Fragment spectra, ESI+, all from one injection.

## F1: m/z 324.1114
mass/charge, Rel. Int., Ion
91.0542, 14, C7H7+
120.0808, 89, C8H10N+
127.0382, 16, C6H7O3+
130.0657, 14, C9H8N+
132.0809, 92, C9H10N+
144.0788, 17, 
145.0315, 48, C6H9O2S+
161.0684, 27, 
162.0899, 16, 
166.0867, 28, C9H12NO2+
246.1112, 27, 
264.1236, 100, 
292.1189, 36, 
310.1292, 21, 
Annotation: Ion formula probably C12H22NO7S+. Estimated probability 0.69. It comes off at 0.5 min.
Candidates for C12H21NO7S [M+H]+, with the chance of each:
  C=CCSCC(NCC(=O)C(O)C(O)C(O)CO)C(=O)O, p=0.41
  C=CCSCC(NCC1(O)OCC(O)C(O)C1O)C(=O)O, p=0.08
  C=CCSCC(NC1(CO)OC(CO)C(O)C1O)C(=O)O, p=0.03
  none of these, p=0.48

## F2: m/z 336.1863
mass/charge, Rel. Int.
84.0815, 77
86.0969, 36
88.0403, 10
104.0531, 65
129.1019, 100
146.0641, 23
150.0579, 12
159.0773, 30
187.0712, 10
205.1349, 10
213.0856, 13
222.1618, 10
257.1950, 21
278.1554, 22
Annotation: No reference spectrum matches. No confident formula. Fragments with one fitting formula: 129.1019 C6H13N2O+, 86.0969 C5H12N+. Commonly read as 86.0969 (leucine or isoleucine immonium), though other structures fit. It comes off at 3.5 min.

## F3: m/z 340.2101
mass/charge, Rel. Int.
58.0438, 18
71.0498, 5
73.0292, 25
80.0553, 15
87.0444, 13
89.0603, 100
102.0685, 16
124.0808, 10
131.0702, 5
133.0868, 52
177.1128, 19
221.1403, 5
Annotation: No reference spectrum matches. No confident formula. Fragments with one fitting formula: 131.0702 C6H11O3+, 87.0444 C4H7O2+. It comes off at 4.0 min.

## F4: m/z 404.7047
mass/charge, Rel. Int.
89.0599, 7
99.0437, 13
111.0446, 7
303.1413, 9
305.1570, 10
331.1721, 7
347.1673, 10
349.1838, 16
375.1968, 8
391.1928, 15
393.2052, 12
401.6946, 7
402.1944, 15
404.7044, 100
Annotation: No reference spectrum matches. No confident formula. Fragments with one fitting formula: 111.0446 C6H7O2+, 99.0437 C5H7O2+, 89.0599 C4H9O2+. Commonly read as 89.0599 (polyethylene glycol unit), though other structures fit. It comes off at 4.1 min.

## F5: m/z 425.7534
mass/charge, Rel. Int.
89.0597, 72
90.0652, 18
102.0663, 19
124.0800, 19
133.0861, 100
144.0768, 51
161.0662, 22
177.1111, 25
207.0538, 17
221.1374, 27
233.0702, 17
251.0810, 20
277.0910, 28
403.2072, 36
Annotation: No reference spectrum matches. No confident formula. Fragments with one fitting formula: 144.0768 C5H10N3O2+, 133.0861 C6H13O3+, 102.0663 C3H8N3O+, 89.0597 C4H9O2+. Commonly read as 133.0861 (polyethylene glycol unit), 89.0597 (polyethylene glycol unit), though other structures fit. It comes off at 4.2 min.

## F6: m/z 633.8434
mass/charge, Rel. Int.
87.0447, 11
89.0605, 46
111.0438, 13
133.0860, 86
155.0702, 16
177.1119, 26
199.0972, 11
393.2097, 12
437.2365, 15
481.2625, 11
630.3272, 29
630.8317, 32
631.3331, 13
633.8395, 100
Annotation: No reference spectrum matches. No confident formula. Fragments with one fitting formula: 155.0702 C8H11O3+, 133.0860 C6H13O3+, 111.0438 C6H7O2+. Commonly read as 133.0860 (polyethylene glycol unit), though other structures fit. It comes off at 4.4 min.

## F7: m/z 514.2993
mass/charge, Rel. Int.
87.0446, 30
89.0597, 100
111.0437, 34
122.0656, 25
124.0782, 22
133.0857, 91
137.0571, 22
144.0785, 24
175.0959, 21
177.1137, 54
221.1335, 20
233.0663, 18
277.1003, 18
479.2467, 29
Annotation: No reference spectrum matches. No confident formula. Fragments with one fitting formula: 133.0857 C6H13O3+, 111.0437 C6H7O2+, 89.0597 C4H9O2+, 87.0446 C4H7O2+. Commonly read as 133.0857 (polyethylene glycol unit), 89.0597 (polyethylene glycol unit), though other structures fit. It comes off at 4.4 min.

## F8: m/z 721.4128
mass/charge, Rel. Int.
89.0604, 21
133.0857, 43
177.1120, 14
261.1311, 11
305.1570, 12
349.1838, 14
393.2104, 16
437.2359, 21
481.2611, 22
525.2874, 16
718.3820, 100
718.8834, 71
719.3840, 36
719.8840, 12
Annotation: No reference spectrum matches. No confident formula. Fragments with one fitting formula: 133.0857 C6H13O3+. Commonly read as 133.0857 (polyethylene glycol unit), though other structures fit. It comes off at 4.5 min.

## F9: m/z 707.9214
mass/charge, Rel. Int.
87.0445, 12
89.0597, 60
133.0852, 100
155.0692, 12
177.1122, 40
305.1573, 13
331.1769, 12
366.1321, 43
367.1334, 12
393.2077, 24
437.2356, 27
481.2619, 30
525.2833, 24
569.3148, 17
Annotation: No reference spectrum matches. No confident formula. Fragments with one fitting formula: 89.0597 C4H9O2+, 87.0445 C4H7O2+. Commonly read as 89.0597 (polyethylene glycol unit), though other structures fit. It comes off at 4.5 min.

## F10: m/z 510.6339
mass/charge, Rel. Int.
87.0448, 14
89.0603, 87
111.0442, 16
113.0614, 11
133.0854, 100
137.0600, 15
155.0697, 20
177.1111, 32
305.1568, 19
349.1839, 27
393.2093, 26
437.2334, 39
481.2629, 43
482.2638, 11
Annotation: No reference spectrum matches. No confident formula. Fragments with one fitting formula: 137.0600 C8H9O2+, 111.0442 C6H7O2+, 89.0603 C4H9O2+. Commonly read as 89.0603 (polyethylene glycol unit), though other structures fit. It comes off at 4.5 min.

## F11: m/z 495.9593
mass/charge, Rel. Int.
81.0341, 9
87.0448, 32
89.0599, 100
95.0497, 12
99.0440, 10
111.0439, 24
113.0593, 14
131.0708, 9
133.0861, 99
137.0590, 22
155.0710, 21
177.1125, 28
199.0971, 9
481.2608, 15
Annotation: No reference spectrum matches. No confident formula. Fragments with one fitting formula: 133.0861 C6H13O3+, 131.0708 C6H11O3+, 113.0593 C6H9O2+, 111.0439 C6H7O2+, 99.0440 C5H7O2+, 95.0497 C6H7O+, 89.0599 C4H9O2+. Commonly read as 133.0861 (polyethylene glycol unit), 89.0599 (polyethylene glycol unit), though other structures fit. It comes off at 4.5 min.

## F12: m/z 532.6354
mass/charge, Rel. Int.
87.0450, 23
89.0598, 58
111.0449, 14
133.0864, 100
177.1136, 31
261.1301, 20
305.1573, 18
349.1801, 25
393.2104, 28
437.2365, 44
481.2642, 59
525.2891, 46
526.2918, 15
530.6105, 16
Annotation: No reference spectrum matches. No confident formula. Fragments with one fitting formula: 133.0864 C6H13O3+, 89.0598 C4H9O2+. Commonly read as 133.0864 (polyethylene glycol unit), 89.0598 (polyethylene glycol unit), though other structures fit. It comes off at 4.6 min.

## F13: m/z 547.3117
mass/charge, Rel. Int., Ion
87.0435, 11, C4H7O2+
89.0597, 65, C4H9O2+
133.0858, 100, C6H13O3+
137.0580, 17, 
144.0768, 11, 
177.1114, 25, C8H17O4+
305.1561, 14, 
349.1825, 17, 
393.2114, 31, C18H33O9+
437.2372, 35, C20H37O10+
438.2410, 12, 
481.2648, 33, C22H41O11+
525.2882, 47, 
545.2866, 17, 
Annotation: Ion formula probably C27H47O11+. Estimated probability 0.80. It comes off at 4.6 min.

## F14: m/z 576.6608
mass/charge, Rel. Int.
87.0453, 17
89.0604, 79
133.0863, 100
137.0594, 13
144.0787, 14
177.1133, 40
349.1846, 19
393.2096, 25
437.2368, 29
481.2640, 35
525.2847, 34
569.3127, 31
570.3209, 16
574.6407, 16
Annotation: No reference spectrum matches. No confident formula. Fragments with one fitting formula: 133.0863 C6H13O3+. Commonly read as 133.0863 (polyethylene glycol unit), though other structures fit. It comes off at 4.7 min.

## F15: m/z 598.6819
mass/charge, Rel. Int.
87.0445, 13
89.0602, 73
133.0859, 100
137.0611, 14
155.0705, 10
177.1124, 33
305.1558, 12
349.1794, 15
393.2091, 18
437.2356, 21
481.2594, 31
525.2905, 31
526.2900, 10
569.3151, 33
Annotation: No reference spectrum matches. No confident formula. Fragments with one fitting formula: 155.0705 C8H11O3+, 133.0859 C6H13O3+, 89.0602 C4H9O2+, 87.0445 C4H7O2+. Commonly read as 133.0859 (polyethylene glycol unit), 89.0602 (polyethylene glycol unit), though other structures fit. It comes off at 4.7 min.

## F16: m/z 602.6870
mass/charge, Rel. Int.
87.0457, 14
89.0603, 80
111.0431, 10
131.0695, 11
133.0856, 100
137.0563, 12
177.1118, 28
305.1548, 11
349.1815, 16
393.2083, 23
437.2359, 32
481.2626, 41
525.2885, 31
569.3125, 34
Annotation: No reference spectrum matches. No confident formula. Fragments with one fitting formula: 133.0856 C6H13O3+, 89.0603 C4H9O2+. Commonly read as 133.0856 (polyethylene glycol unit), 89.0603 (polyethylene glycol unit), though other structures fit. It comes off at 4.7 min.

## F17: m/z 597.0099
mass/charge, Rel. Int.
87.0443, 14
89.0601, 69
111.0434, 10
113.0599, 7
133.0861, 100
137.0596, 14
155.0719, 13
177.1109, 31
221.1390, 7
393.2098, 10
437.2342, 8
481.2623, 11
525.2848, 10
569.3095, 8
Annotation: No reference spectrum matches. No confident formula. Fragments with one fitting formula: 133.0861 C6H13O3+, 113.0599 C6H9O2+, 89.0601 C4H9O2+, 87.0443 C4H7O2+. Commonly read as 133.0861 (polyethylene glycol unit), 89.0601 (polyethylene glycol unit), though other structures fit. It comes off at 4.7 min.

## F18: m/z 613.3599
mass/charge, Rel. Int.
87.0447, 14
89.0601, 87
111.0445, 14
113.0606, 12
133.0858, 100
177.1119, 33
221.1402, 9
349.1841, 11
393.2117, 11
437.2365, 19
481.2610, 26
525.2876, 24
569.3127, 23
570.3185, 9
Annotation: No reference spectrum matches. No confident formula. Fragments with one fitting formula: 133.0858 C6H13O3+, 111.0445 C6H7O2+, 89.0601 C4H9O2+. Commonly read as 133.0858 (polyethylene glycol unit), 89.0601 (polyethylene glycol unit), though other structures fit. It comes off at 4.7 min.

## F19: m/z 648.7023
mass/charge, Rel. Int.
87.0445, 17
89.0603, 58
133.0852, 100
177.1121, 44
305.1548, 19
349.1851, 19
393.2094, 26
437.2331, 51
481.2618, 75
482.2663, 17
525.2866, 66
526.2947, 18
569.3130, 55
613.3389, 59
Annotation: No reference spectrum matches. No confident formula. Fragments with one fitting formula: 89.0603 C4H9O2+, 87.0445 C4H7O2+. Commonly read as 89.0603 (polyethylene glycol unit), though other structures fit. It comes off at 4.8 min.

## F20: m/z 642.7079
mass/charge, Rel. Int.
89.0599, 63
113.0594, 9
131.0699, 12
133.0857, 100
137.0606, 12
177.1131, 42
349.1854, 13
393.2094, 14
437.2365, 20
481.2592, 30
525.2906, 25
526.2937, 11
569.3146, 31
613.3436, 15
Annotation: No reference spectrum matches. No confident formula. Fragments with one fitting formula: 133.0857 C6H13O3+, 131.0699 C6H11O3+, 113.0594 C6H9O2+, 89.0599 C4H9O2+. Commonly read as 133.0857 (polyethylene glycol unit), 89.0599 (polyethylene glycol unit), though other structures fit. It comes off at 4.8 min.

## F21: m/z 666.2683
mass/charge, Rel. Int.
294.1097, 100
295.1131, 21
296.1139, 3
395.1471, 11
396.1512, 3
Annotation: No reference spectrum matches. Ranked ion formulas (unconfirmed): C32H45NO12P+ 0.15. It comes off at 5.6 min.

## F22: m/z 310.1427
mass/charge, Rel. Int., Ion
153.0572, 4, C11H7N+•
191.1100, 5, 
209.1173, 22, C12H17O3+
210.1192, 7, 
310.1411, 100, C17H21NNaO3+ precursor
Annotation: Ion formula probably C17H21NNaO3+. This scan alone may not settle the call. Estimated probability 0.70. It comes off at 5.9 min.

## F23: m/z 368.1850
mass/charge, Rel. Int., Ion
103.0543, 7, C8H7+
121.0645, 91, C8H9O+
122.0673, 7, 
131.0543, 4, 
135.0437, 100, C8H7O2+
136.0482, 9, 
155.0856, 8, C12H11+
159.0787, 4, 
164.0702, 4, 
183.0819, 9, 
187.0746, 16, C12H11O2+
201.0893, 3, 
213.0914, 20, C14H13O2+
310.1420, 9, 
Annotation: Ion formula probably C22H26NO4+. Estimated probability 0.65. It comes off at 6.0 min.

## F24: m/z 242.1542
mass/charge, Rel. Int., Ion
103.0505, 4, 
115.0544, 3, 
128.0612, 29, C10H8+•
129.0707, 59, C10H9+
130.0746, 5, 
134.0952, 4, 
150.0940, 3, 
151.0984, 23, C9H13NO+•
155.0587, 7, 
157.0651, 100, C11H9O+
158.0641, 5, 
214.1577, 4, 
242.1536, 28, C16H20NO+ precursor
Annotation: The ion is C16H20NO+. Likely class: Piperidines. This scan alone may not settle the call. Estimated probability 0.96. It comes off at 6.2 min.

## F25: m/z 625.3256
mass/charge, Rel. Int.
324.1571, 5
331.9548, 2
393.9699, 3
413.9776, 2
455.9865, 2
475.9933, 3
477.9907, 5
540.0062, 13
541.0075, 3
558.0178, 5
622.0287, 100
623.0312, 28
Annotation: Ion formula probably C36H46N2NaO6+. This ion alone may not settle the call. Much of the strong signal is not assigned to this ion. It comes off at 6.2 min.

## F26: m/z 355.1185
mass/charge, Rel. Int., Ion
85.0296, 8, 
131.0497, 14, C9H7O+
135.0441, 100, C8H7O2+ methylenedioxybenzyl or methoxybenzoyl
136.0467, 11, 
157.0680, 4, 
161.0600, 9, C10H9O2+
173.0618, 4, 
203.0886, 4, 
261.0908, 10, C18H13O2+
289.0844, 5, 
Annotation: [M+H]+ of C20H18O6, probably Hinokinin, O=C1OCC(Cc2ccc3c(c2)OCO3)C1Cc1ccc2c(c1)OCO2. Likely class: Furanoid lignans. Estimated probability 0.79. It comes off at 6.3 min.
Candidates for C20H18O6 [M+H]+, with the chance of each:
  Hinokinin, O=C1OCC(Cc2ccc3c(c2)OCO3)C1Cc1ccc2c(c1)OCO2, p=0.79
  none of these, p=0.21

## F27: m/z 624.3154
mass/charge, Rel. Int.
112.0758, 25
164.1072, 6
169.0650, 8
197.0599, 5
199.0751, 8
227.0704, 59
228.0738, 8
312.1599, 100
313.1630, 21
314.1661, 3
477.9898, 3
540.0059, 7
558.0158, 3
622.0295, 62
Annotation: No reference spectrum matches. No confident formula. Fragments with one fitting formula: 164.1072 C10H14NO+, 112.0758 C6H10NO+. It comes off at 6.6 min.

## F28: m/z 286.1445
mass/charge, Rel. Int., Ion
115.0528, 15, 
124.9993, 10, 
131.0016, 6, 
135.0446, 36, C8H7O2+
143.0483, 27, C10H7O+
151.0996, 5, 
159.0444, 5, C10H7O2+
162.9477, 6, 
171.0457, 18, 
173.0613, 7, 
184.0727, 18, 
201.0551, 100, C12H9O3+
202.0589, 15, 
286.1422, 16, C17H20NO3+ precursor
Annotation: Ion formula probably C17H20NO3+. Possibly formed in the source. Estimated probability 0.88. It comes off at 6.9 min.

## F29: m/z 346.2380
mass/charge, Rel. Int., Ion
86.0970, 5, C5H12N+
112.0757, 8, C6H10NO+
131.0474, 2, 
135.0442, 100, C8H7O2+
136.0470, 11, 
145.0640, 2, 
154.1218, 2, 
168.1389, 2, 
222.1862, 8, C14H24NO+
344.2224, 25, 
Annotation: Ion formula probably C21H32NO3+. Likely class: Benzodioxoles. Estimated probability 0.79. It comes off at 7.3 min.

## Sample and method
Source given for the study: food metagenome
Instrument: maXis
Sample: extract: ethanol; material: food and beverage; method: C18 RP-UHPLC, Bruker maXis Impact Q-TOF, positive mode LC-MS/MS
Project: Global Foodomics dataset 3500
MassIVE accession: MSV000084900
